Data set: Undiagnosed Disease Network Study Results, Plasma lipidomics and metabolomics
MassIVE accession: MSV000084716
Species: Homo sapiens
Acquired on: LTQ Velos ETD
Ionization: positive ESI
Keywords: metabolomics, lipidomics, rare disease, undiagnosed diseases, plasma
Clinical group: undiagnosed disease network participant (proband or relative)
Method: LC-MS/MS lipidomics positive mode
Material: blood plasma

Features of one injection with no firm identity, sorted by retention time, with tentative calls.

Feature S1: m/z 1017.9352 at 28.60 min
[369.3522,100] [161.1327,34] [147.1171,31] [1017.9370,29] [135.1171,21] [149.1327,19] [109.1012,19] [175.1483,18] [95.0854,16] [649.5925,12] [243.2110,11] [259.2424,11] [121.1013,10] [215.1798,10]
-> By mass alone: 161.1327 C12H17+, 149.1327 C11H17+, 147.1171 C11H15+, 135.1171 C10H15+, 121.1013 C9H13+, 109.1012 C8H13+, 95.0854 C7H11+. No formula scored well. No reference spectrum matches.

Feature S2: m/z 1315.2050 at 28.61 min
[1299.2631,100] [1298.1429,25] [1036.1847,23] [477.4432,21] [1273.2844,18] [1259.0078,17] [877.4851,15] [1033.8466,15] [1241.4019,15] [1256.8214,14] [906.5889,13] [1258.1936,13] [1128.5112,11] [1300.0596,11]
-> Best ion formula, uncertain: C90H156NO4+. This ion alone may not settle the call. Much of the strong signal is not assigned to this ion.

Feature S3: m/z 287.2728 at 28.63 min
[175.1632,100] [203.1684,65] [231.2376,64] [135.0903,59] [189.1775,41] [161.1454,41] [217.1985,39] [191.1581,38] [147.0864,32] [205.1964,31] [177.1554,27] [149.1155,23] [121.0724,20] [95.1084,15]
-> Composition C21H35+; not identified further. A better scan would help confirm this. Much of the strong signal is not assigned to this ion.

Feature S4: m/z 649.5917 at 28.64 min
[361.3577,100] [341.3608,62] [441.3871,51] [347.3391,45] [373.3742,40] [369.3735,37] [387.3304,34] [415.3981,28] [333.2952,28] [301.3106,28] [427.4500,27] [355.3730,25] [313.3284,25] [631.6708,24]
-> Best ion formula, uncertain: C45H77O2+. A better scan would help confirm this. Much of the strong signal is not assigned to this ion.

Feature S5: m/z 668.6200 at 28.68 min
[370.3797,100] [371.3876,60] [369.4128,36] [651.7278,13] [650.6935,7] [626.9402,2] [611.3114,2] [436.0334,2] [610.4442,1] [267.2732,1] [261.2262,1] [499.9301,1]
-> Best ion formula, uncertain: C41H82NO5+.
Fragment ions: 371.3876 C24H51O2+

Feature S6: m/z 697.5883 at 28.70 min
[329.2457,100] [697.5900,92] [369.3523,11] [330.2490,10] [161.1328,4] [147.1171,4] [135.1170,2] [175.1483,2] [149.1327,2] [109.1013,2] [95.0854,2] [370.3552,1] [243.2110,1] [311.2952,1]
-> Ion C47H78NaO2+, likely [M+Na]+ of C47H78O2; structure open.
Fragment ions: 697.5900 precursor | 369.3523 C27H45+ | 329.2457 C20H34NaO2+ | 161.1328 C12H17+

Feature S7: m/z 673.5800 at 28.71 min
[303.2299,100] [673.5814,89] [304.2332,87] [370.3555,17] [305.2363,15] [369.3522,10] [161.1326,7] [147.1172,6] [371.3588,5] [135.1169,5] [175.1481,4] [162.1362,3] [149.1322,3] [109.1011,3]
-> A weak lead: CE 18:2, C45H76O2, [M+Na]+. The selected precursor is its M+2 isotope peak.

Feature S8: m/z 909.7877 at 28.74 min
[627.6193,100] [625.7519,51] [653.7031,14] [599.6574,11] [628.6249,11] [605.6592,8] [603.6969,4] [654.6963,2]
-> Best ion formula, uncertain: C57H106NaO6+. This ion alone may not settle the call.

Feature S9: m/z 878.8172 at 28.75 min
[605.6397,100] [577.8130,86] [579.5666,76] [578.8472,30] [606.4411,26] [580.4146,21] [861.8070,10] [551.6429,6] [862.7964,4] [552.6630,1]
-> Best ion formula, uncertain: C55H108NO6+.

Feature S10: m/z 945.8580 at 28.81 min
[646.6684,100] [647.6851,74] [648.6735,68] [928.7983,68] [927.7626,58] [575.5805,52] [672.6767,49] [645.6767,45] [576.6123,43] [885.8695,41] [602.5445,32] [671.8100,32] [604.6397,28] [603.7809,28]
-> Best ion formula, uncertain: C59H113N2O6+. This ion alone may not settle the call.

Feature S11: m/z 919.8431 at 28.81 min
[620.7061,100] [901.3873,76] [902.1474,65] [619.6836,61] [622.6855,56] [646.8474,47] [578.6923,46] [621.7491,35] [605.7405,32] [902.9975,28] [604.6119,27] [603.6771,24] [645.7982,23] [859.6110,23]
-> Composition C57H111N2O6+; not identified further. This ion alone may not settle the call.

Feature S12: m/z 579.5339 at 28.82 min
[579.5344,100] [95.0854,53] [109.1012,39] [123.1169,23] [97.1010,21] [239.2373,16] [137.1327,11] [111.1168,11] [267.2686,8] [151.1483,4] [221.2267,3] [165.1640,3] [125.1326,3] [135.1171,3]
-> Best ion formula, uncertain: C37H71O4+.
Fragment ions: 579.5344 precursor | 267.2686 C18H35O+ | 239.2373 C16H31O+ | 221.2267 C16H29+ | 165.1640 C12H21+ | 151.1483 C11H19+ | 137.1327 C10H17+ | 135.1171 C10H15+ | 125.1326 C9H17+ | 123.1169 C9H15+ | 111.1168 C8H15+ | 109.1012 C8H13+ | 97.1010 C7H13+ | 95.0854 C7H11+

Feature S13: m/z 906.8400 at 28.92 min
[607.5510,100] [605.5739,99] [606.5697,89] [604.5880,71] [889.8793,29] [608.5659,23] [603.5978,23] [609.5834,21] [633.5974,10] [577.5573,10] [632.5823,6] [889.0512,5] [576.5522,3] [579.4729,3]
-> Best ion formula, uncertain: C57H110NO6+. The selected precursor is its M+2 isotope peak.

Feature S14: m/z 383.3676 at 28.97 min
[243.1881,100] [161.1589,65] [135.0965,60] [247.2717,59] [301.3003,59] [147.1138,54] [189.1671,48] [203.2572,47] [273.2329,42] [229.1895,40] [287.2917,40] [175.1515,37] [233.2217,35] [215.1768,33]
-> Composition C28H47+; not identified further. A better scan would help confirm this.

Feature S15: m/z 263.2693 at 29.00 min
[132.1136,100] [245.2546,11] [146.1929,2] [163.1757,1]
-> Best ion formula, uncertain: C14H35N2O2+. A better scan would help confirm this.
